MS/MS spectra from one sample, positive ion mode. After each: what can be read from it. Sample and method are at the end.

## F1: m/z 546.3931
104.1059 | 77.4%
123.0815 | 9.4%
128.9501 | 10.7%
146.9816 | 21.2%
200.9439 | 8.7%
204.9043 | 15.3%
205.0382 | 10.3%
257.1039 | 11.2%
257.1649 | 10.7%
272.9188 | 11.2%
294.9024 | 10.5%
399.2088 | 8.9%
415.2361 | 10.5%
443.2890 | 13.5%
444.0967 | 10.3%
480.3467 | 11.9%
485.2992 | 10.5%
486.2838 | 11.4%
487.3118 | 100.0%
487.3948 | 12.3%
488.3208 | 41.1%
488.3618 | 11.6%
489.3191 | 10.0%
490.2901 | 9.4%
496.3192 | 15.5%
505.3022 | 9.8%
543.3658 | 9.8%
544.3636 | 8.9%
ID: Likely formula C27H58NO6P ([M+Na]+, ion C27H58NNaO6P+). Observed at 430 s.
Ranked candidates for C27H58NO6P [M+Na]+: Edelfosine, CCCCCCCCCCCCCCCCCCOCC(COP(=O)([O-])OCC[N+](C)(C)C)OC: 46% | none of these: 54%
Annotated peaks: 104.1059 C5H14NO+ | 123.0815 C8H11O+ | 146.9816 C2H5NaO4P+ | 443.2890 C22H45NaO5P+ loss of C5H13NO | 480.3467 C24H51NO6P+ loss of C3H7Na | 487.3118 C24H49NaO6P+ loss of C3H9N

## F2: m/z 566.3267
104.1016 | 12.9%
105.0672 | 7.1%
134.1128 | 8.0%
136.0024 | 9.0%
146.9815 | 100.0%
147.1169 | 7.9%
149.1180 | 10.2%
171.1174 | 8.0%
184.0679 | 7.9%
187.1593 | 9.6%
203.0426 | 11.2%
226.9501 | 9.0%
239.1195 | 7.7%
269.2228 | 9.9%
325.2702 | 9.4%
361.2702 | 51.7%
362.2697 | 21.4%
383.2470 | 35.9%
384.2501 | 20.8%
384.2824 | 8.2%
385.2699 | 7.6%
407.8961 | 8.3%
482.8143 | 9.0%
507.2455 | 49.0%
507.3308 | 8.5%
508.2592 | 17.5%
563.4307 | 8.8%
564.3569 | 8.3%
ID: Best ion formula, uncertain: C28H50NNaO7P+. This scan alone may not settle the call. Observed at 361 s.
Annotated peaks: 146.9815 C2H5NaO4P+ | 147.1169 C11H15+ | 149.1180 C7H17O3+ | 171.1174 C13H15+ | 203.0426 C6H13NaO4P+ | 507.2455 C25H41NaO7P+ loss of C3H9N

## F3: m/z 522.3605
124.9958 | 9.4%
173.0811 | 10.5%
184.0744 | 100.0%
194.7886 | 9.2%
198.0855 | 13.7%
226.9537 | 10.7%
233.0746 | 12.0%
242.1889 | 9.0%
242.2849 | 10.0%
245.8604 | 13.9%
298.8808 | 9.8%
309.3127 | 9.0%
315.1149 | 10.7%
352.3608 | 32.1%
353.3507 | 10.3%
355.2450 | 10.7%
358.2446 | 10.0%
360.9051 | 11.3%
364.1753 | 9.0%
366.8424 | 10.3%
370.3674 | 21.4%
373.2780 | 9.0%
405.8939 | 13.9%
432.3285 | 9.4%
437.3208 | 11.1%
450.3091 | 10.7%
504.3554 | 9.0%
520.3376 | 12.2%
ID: Best ion formula, uncertain: C26H53NO7P+. This scan alone may not settle the call. Observed at 374 s.
Annotated peaks: 173.0811 C8H13O4+ | 242.1889 C17H24N+ | 242.2849 C16H36N+ | 309.3127 C21H41O+ | 370.3674 C23H48NO2+ loss of C3H5O5P | 450.3091 C26H45NO3P+ loss of H8O4

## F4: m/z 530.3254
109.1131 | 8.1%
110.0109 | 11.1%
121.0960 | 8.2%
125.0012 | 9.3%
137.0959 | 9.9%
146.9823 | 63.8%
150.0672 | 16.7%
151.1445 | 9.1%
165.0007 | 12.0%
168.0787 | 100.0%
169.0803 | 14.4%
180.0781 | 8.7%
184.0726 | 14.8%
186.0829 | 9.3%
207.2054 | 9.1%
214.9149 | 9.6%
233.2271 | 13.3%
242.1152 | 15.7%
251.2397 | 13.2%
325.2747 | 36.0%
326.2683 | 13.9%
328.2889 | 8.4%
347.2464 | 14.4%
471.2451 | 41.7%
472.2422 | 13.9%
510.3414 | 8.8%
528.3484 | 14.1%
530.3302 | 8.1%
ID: Probably LPC 17:1, C25H50NO7P, as [M+Na]+. This scan alone may not settle the call. Observed at 364 s.
Annotated peaks: 137.0959 C9H13O+ | 233.2271 C17H29+ | 325.2747 C20H37O3+ | 471.2451 C22H41NaO7P+ loss of C3H9N | 472.2422 C21H40NNaO7P+ loss of C4H10

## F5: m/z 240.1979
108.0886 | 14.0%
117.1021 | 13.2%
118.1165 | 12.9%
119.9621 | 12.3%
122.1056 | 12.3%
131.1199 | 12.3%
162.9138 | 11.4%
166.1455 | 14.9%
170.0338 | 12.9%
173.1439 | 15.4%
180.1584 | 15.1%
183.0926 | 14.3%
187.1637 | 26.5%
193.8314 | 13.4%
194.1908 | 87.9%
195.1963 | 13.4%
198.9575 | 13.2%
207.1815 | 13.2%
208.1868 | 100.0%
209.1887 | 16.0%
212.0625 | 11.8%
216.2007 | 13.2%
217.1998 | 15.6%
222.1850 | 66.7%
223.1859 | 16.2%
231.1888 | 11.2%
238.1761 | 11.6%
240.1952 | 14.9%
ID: Best ion formula, uncertain: C14H26NO2+. Much of the strong signal is not assigned to this ion. Observed at 244 s.

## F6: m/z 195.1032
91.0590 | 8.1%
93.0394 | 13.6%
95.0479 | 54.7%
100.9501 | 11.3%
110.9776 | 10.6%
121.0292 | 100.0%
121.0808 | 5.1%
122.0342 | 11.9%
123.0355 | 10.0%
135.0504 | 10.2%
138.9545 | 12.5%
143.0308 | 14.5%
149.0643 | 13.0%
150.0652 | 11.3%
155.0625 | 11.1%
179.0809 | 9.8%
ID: Best ion formula, uncertain: C11H15O3+. Observed at 338 s.
Ranked candidates for C11H14O3 [M+H]+: Butyl paraben, CCCCOC(=O)c1ccc(O)cc1: 16% | none of these: 84%
Annotated peaks: 95.0479 C6H7O+ loss of C5H8O2 | 121.0292 C7H5O2+ loss of C4H10O

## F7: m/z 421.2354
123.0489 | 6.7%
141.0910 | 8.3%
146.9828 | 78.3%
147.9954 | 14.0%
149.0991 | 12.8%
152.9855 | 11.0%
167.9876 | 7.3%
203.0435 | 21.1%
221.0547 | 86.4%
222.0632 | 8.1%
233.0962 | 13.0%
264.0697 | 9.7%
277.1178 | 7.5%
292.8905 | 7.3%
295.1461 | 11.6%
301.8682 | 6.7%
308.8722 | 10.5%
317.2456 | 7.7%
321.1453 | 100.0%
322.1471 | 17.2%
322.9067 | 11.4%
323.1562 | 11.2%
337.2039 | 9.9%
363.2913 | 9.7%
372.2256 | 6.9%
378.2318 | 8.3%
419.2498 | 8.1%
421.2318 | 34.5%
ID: [M+Na]+ of C18H39O7P; best candidate, uncertain: Tri(butoxyethyl)phosphate, CCCCOCCOP(=O)(OCCOCCCC)OCCOCCCC. This scan alone may not settle the call. Observed at 393 s.
Ranked candidates for C18H39O7P [M+Na]+: Tri(butoxyethyl)phosphate, CCCCOCCOP(=O)(OCCOCCCC)OCCOCCCC: 60% | none of these: 40%
Annotated peaks: 141.0910 C8H13O2+ | 203.0435 C6H13NaO4P+ | 277.1178 C10H23NaO5P+ loss of C8H16O2 | 321.1453 C12H27NaO6P+ loss of C6H12O | 323.1562 C12H29NaO6P+ loss of C6H10O | 421.2318 C18H39NaO7P+ precursor

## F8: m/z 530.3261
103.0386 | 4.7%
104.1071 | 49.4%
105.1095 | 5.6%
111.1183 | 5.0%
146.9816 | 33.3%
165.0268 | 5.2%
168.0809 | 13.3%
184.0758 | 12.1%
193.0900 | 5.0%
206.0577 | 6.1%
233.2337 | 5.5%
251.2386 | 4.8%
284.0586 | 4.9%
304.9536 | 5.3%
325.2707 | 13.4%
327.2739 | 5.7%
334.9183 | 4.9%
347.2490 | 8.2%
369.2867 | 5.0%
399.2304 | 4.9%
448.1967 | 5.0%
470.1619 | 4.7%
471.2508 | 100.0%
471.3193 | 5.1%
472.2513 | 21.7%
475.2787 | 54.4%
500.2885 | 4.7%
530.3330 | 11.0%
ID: Tentatively the lipid LPC 17:1 (C25H50NO7P, [M+Na]+). Observed at 368 s.
Annotated peaks: 103.0386 C4H7O3+ | 104.1071 C5H14NO+ | 111.1183 C8H15+ | 146.9816 C2H5NaO4P+ | 165.0268 C3H11NaO4P+ | 168.0809 C12H10N+ | 184.0758 C12H10NO+ | 251.2386 C17H31O+ | 471.2508 C22H41NaO7P+ loss of C3H9N | 471.3193 C24H49NaO5P+ loss of CHNO2

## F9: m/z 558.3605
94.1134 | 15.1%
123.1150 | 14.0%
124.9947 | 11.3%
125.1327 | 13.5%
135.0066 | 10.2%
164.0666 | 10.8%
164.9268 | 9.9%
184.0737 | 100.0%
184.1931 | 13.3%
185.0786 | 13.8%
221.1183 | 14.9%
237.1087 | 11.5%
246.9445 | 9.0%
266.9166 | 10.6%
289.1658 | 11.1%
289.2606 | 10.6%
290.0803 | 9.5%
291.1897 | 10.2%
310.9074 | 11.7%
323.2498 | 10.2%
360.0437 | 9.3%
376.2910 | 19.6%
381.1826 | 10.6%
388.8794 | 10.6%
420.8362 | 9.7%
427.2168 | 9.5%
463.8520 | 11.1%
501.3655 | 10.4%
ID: Tentatively the lipid LPC 21:4 (C29H52NO7P, [M+H]+). This scan alone may not settle the call. Observed at 375 s.
Annotated peaks: 123.1150 C9H15+ | 125.1327 C9H17+ | 221.1183 C13H17O3+ | 237.1087 C13H17O4+

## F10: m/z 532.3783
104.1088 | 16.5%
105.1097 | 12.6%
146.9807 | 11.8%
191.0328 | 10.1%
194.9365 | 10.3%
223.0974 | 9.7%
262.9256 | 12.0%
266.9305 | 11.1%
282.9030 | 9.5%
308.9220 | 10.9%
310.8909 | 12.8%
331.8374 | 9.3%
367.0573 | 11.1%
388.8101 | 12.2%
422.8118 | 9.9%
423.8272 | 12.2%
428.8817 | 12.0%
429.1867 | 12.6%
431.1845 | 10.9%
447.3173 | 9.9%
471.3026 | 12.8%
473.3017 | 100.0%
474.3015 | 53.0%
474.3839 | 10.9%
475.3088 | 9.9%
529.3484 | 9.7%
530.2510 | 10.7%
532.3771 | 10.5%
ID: Tentatively the lipid LPC O-18:0 (C26H56NO6P, [M+Na]+). Observed at 412 s.

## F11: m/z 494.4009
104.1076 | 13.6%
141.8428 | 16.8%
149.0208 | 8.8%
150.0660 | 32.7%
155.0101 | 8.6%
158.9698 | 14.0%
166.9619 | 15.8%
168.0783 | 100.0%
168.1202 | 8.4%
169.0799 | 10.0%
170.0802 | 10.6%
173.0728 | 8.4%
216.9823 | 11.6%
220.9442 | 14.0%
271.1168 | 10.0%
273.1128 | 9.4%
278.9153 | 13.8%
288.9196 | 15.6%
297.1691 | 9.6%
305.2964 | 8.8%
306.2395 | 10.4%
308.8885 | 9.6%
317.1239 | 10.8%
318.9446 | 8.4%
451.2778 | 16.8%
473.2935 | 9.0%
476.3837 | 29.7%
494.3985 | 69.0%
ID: Best ion formula, uncertain: C26H57NO5P+. This scan alone may not settle the call. Observed at 420 s.
Annotated peaks: 104.1076 C5H14NO+ | 155.0101 C3H8O5P+ | 476.3837 C26H55NO4P+ loss of H2O | 494.3985 C26H57NO5P+ precursor

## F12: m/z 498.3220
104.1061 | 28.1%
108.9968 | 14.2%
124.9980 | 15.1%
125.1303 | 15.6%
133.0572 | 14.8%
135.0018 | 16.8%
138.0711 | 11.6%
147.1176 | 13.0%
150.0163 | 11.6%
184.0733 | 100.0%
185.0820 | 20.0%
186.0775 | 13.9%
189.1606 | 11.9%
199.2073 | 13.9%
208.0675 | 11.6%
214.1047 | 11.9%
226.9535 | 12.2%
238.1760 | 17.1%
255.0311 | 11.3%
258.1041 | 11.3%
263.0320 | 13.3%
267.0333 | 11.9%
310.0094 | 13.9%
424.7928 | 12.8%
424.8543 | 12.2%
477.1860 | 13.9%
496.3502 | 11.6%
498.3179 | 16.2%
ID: Best ion formula, uncertain: C23H49NO8P+. This scan alone may not settle the call. Observed at 332 s.
Annotated peaks: 104.1061 C5H14NO+ | 124.9980 C2H6O4P+ | 125.1303 C9H17+ | 147.1176 C11H15+ | 150.0163 C7H4NO3+ | 185.0820 C9H13O4+ | 199.2073 C13H27O+ | 214.1047 C10H16NO4+ | 498.3179 C23H49NO8P+ precursor

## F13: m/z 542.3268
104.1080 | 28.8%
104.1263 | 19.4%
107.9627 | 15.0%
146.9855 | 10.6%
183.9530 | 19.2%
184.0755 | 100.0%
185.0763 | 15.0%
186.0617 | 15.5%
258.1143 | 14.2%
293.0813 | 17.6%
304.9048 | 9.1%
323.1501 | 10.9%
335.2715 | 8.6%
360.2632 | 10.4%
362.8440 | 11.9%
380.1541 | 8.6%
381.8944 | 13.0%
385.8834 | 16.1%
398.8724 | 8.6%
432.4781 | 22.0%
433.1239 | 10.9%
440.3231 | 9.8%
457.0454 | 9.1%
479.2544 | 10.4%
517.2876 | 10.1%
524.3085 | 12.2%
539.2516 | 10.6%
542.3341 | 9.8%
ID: Tentatively the lipid LPC 20:5 (C28H48NO7P, [M+H]+). Observed at 351 s.
Annotated peaks: 104.1080 C5H14NO+ | 146.9855 C4H4O4P+ | 184.0755 C12H10NO+ | 258.1143 C15H16NO3+ | 360.2632 C19H39NO3P+ loss of C9H10O4 | 479.2544 C26H40O6P+ loss of C2H9NO | 524.3085 C28H47NO6P+ loss of H2O

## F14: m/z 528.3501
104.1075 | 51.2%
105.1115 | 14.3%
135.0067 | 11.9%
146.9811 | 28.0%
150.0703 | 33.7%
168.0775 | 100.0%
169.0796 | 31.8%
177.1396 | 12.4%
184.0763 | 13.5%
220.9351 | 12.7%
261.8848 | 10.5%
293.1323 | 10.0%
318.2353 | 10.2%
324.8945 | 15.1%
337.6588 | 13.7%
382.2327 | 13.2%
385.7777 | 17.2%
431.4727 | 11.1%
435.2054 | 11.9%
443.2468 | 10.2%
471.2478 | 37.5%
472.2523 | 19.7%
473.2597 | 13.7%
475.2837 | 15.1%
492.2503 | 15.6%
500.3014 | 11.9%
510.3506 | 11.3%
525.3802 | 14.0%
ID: Best ion formula, uncertain: C28H51NO6P+. This scan alone may not settle the call. Much of the strong signal is not assigned to this ion. Observed at 367 s.

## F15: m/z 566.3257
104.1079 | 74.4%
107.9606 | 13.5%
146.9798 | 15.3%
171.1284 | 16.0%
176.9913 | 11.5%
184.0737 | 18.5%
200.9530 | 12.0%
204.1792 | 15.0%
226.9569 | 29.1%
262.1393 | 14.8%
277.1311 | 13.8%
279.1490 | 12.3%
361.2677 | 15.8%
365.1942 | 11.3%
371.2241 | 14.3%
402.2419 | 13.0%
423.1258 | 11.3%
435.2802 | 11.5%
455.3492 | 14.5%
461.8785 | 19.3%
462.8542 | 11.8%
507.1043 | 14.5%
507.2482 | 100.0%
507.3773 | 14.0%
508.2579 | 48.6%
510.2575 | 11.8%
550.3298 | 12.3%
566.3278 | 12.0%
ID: Best ion formula, uncertain: C28H50NNaO7P+. This scan alone may not settle the call. Observed at 366 s.
Annotated peaks: 104.1079 C5H14NO+ | 176.9913 C3H7NaO5P+ | 200.9530 C4H3NaO6P+ | 262.1393 C13H21NNaO3+ | 507.2482 C25H41NaO7P+ loss of C3H9N | 510.2575 C24H42NNaO7P+ loss of C4H8

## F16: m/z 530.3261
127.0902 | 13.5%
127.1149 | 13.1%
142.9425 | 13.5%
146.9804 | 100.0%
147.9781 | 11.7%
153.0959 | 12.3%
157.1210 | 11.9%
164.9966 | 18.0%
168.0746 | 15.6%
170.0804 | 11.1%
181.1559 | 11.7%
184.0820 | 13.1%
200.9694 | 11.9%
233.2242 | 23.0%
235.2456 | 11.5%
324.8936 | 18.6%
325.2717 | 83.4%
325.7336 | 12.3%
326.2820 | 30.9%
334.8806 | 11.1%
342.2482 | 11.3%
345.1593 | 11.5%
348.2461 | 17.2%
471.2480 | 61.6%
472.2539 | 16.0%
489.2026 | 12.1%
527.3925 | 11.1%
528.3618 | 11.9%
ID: Probably LPC 17:1, C25H50NO7P, as [M+Na]+. This scan alone may not settle the call. Observed at 363 s.
Annotated peaks: 146.9804 C2H5NaO4P+ | 157.1210 C9H17O2+ | 170.0804 C8H12NO3+ | 181.1559 C10H22NaO+ | 348.2461 C19H35NNaO3+ loss of C6H15O4P | 471.2480 C22H41NaO7P+ loss of C3H9N

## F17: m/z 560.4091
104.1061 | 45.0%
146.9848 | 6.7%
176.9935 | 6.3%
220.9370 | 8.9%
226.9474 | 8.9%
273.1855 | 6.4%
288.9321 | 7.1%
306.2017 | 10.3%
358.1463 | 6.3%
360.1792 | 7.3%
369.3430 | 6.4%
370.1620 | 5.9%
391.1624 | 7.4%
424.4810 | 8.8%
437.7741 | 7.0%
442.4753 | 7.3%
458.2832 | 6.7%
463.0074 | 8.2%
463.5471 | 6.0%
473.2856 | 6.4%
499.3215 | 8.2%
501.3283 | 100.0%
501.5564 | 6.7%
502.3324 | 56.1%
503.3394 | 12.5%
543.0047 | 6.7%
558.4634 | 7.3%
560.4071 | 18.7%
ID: Probably LPC O-20:0, C28H60NO6P, as [M+Na]+. This scan alone may not settle the call. Observed at 456 s.
Annotated peaks: 104.1061 C5H14NO+ | 146.9848 C4H4O4P+ | 273.1855 C18H25O2+ | 501.3283 C25H51NaO6P+ loss of C3H9N | 560.4071 C28H60NNaO6P+ precursor

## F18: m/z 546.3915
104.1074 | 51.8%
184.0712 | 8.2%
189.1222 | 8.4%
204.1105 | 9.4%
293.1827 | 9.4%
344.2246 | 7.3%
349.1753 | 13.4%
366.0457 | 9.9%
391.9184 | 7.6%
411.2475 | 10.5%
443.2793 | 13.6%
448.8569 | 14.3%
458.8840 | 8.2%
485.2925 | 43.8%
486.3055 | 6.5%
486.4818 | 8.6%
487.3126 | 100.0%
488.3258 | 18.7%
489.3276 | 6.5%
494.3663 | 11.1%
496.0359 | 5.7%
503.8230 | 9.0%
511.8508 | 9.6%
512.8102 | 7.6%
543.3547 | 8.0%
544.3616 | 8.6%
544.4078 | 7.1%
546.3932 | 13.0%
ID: Likely formula C27H58NO6P ([M+Na]+, ion C27H58NNaO6P+). Likely class: Glycerophospholipids. Observed at 434 s.
Ranked candidates for C27H58NO6P [M+Na]+: Edelfosine, CCCCCCCCCCCCCCCCCCOCC(COP(=O)([O-])OCC[N+](C)(C)C)OC: 47% | PC(O-1:0/O-18:0), CCCCCCCCCCCCCCCCCCOC(COC)COP(=O)([O-])OCC[N+](C)(C)C: 4% | none of these: 49%
Annotated peaks: 104.1074 C5H14NO+ | 349.1753 C14H31NaO6P+ loss of C13H27N | 487.3126 C24H49NaO6P+ loss of C3H9N | 546.3932 C27H58NNaO6P+ precursor

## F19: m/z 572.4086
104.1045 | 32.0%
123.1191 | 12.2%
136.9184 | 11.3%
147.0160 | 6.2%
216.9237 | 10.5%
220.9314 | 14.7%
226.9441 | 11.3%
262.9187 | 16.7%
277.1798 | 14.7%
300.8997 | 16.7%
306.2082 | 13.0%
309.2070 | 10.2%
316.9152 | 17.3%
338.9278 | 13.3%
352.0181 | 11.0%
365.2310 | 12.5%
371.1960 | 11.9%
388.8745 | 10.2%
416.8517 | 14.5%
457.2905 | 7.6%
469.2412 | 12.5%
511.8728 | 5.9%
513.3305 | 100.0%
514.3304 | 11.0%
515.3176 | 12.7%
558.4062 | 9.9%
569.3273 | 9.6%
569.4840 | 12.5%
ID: Best ion formula, uncertain: C29H60NNaO6P+. Much of the strong signal is not assigned to this ion. Observed at 438 s.

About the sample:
Species named by the depositors: Scleractinia
Mass spectrometer: maXis
Preparation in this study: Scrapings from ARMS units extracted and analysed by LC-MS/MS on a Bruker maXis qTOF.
Method: maXis qTOF LC-MS
Material: ARMS unit scrapings
Setting: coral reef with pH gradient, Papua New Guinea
Project: Papua New Guinea pH gradient ARMS
